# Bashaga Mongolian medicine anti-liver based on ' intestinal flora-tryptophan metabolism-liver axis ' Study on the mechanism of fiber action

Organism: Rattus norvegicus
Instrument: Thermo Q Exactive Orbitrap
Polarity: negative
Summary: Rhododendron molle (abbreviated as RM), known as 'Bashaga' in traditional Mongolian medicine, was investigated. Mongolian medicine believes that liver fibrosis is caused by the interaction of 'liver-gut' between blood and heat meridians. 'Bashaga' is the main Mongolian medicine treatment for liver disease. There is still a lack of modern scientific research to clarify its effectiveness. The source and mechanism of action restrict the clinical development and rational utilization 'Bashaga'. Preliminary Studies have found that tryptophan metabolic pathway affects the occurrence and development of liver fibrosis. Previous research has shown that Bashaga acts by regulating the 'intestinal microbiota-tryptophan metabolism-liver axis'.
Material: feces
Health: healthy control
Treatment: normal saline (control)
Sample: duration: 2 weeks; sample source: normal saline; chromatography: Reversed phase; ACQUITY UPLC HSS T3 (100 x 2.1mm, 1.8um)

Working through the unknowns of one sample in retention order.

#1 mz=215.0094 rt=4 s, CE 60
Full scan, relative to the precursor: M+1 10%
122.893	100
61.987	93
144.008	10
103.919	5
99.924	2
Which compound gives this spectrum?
Reads as inorganic or metal-containing ion. Confidence 0.80.

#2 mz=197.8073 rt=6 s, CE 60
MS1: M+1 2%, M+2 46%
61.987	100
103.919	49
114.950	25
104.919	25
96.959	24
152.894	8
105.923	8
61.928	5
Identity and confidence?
Reads as inorganic or metal-containing ion. Confidence 0.80.

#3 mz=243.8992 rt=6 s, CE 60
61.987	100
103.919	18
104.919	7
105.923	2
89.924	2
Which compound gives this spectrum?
Reads as inorganic or metal-containing ion. This scan alone may not settle the call. Confidence 0.78.

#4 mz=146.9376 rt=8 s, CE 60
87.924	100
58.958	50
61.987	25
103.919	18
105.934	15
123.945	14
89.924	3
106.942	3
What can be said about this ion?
Reads as inorganic or metal-containing ion. Confidence 0.80. The spectrum may be mixed.

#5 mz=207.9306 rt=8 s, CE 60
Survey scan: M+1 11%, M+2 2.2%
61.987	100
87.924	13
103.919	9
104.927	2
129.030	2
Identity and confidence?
Reads as inorganic or metal-containing ion. Confidence 0.80.

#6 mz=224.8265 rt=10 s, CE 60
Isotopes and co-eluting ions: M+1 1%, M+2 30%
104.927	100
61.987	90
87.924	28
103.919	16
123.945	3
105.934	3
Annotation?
Reads as inorganic or metal-containing ion. Confidence 0.80.

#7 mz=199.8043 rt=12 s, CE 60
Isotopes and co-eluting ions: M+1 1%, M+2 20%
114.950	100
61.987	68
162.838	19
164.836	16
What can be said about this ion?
Reads as inorganic or metal-containing ion. This scan alone may not settle the call. Confidence 0.78.

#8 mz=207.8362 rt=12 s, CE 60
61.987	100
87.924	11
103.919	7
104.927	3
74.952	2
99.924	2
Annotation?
Reads as inorganic or metal-containing ion. Confidence 0.80. The spectrum may be mixed.

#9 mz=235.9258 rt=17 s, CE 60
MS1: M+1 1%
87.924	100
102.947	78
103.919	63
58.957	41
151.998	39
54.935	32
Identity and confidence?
Reads as inorganic or metal-containing ion. Confidence 0.80.

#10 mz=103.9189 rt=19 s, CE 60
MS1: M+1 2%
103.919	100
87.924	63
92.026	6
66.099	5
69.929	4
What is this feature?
Reads as inorganic or metal-containing ion. Confidence 0.65.

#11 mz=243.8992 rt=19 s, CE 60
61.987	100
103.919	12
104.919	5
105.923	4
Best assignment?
Reads as inorganic or metal-containing ion. This scan alone may not settle the call. Confidence 0.78.

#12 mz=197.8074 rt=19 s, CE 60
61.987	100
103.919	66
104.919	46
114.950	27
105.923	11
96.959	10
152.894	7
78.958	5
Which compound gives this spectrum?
Reads as inorganic or metal-containing ion. Confidence 0.80.

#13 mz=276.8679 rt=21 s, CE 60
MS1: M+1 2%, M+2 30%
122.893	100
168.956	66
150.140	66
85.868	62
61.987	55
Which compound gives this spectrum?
Reads as inorganic or metal-containing ion. Confidence 0.65.

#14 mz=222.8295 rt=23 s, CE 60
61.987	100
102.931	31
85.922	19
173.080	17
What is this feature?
Reads as inorganic or metal-containing ion. Confidence 0.65.

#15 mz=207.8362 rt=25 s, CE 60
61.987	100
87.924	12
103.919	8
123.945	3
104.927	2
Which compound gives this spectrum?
Reads as inorganic or metal-containing ion. Confidence 0.80. The spectrum may be mixed.

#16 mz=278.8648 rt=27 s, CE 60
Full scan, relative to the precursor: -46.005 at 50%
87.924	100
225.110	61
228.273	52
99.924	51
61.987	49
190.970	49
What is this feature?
Reads as inorganic or metal-containing ion. Confidence 0.65.
